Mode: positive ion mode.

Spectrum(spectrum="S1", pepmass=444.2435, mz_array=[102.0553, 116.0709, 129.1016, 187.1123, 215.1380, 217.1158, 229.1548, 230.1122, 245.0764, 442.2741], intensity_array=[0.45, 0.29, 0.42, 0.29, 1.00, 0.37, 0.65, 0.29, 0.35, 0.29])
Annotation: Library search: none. No confident formula. Fragments with one fitting formula: 116.0709 C5H10NO2+, 102.0553 C4H8NO2+. It comes off at 2.5 min.

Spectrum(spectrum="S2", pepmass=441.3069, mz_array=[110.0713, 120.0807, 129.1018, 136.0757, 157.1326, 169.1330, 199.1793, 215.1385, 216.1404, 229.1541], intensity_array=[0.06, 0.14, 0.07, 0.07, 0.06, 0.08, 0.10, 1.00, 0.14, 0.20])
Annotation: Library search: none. Ranked ion formulas (unconfirmed): C22H41N4O5+ 0.08. Fragments with one fitting formula: 120.0807 C8H10N+. It comes off at 3.3 min.

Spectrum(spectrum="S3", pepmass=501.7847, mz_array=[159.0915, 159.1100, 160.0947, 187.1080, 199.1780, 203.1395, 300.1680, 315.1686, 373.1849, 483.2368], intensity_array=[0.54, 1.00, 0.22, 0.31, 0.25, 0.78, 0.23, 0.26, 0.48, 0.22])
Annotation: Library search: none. No confident formula. Fragments with one fitting formula: 159.0915 C10H11N2+. Commonly read as 159.0915 (tryptophan immonium), though other structures fit. It comes off at 4.1 min.

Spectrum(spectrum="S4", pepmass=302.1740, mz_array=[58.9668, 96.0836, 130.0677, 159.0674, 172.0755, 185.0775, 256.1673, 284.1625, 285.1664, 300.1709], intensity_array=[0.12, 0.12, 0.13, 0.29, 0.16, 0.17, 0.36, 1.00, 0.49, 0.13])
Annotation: Fragments: 284.1625 C18H22NO2+, 172.0755 C11H10NO+. Tentative composition C18H24NO3+. It comes off at 4.3 min.

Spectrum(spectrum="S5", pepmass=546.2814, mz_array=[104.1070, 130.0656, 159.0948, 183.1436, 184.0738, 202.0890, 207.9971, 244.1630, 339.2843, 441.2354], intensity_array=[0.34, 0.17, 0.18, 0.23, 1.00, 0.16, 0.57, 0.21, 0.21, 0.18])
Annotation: Tentative composition C26H45NO9P+. This spectrum alone may not be enough to confirm it. Confidence 0.61. It comes off at 5.2 min.

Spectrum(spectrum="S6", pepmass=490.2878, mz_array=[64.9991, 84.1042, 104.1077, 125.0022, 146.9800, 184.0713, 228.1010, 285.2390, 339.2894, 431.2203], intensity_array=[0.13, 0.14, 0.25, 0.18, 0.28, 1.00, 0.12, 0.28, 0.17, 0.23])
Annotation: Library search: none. No confident formula. Fragments with one fitting formula: 104.1077 C5H14NO+. Commonly read as 104.1077 (choline), though other structures fit. It comes off at 5.5 min.

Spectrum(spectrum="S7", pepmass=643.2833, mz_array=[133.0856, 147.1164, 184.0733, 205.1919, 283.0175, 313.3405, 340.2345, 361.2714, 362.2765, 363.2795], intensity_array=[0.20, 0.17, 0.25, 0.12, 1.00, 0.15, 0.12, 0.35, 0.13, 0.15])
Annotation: Tentatively the lipid LPI 20:4 (C29H49O12P, [M+Na]+). A better scan would help confirm this. Confidence 0.69. It comes off at 5.7 min.

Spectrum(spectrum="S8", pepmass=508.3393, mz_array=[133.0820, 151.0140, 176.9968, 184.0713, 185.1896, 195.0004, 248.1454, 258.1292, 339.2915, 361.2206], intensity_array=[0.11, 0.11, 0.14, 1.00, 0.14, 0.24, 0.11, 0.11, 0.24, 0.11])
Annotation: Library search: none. No confident formula. It comes off at 5.7 min.

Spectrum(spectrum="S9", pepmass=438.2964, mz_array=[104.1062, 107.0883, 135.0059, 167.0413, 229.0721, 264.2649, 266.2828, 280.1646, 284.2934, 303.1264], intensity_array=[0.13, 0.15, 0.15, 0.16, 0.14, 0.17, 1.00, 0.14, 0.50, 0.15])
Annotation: Tentative composition C21H45NO6P+. A better scan would help confirm this. It comes off at 5.9 min.

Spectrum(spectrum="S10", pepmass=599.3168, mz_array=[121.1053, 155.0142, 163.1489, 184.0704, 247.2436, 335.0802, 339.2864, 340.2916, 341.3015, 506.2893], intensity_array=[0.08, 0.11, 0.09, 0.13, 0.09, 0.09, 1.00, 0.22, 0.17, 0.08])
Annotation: Tentative composition C27H52O12P+. A better scan would help confirm this. It comes off at 6.0 min.

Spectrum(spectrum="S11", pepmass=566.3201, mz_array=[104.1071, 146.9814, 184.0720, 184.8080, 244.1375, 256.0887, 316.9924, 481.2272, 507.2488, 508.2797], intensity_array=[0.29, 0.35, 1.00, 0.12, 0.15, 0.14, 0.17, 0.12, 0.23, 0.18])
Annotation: Tentative composition C28H50NNaO7P+. Another ion of the same compound would help confirm this. Confidence 0.82. It comes off at 6.0 min.

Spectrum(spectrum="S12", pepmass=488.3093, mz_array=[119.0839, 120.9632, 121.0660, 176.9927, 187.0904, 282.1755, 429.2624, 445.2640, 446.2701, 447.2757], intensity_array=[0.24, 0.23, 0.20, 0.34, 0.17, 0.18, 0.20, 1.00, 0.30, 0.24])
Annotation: Tentative composition C23H48NNaO6P+. Another ion of the same compound would help confirm this. It comes off at 6.8 min.

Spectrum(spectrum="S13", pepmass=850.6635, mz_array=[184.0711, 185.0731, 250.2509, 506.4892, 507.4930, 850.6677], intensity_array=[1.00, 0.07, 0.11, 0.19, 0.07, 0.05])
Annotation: Tentative composition C48H94NNaO7P+. Another ion of the same compound would help confirm this. Confidence 0.73. It comes off at 9.2 min.

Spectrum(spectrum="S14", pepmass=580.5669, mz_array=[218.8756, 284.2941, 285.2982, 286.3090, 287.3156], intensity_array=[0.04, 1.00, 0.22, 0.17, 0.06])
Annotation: Main product ions: 286.3090 C18H40NO+, 284.2941 C18H38NO+. Tentative composition C37H74NO3+. Confidence 0.58. It comes off at 9.3 min.

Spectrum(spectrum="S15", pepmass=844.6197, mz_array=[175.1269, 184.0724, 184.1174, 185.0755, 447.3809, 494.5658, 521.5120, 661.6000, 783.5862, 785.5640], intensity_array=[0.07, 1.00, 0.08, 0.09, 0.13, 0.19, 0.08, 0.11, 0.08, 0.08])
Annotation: Tentative composition C48H88NNaO7P+. Another ion of the same compound would help confirm this. Confidence 0.79. It comes off at 9.6 min.

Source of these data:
Source given for the study: Pseudomonas aeruginosa group
Mass spectrometer: maXis
Health: cystic fibrosis
Material: sputum (uncultured)
Title: WinCF pH Experiments
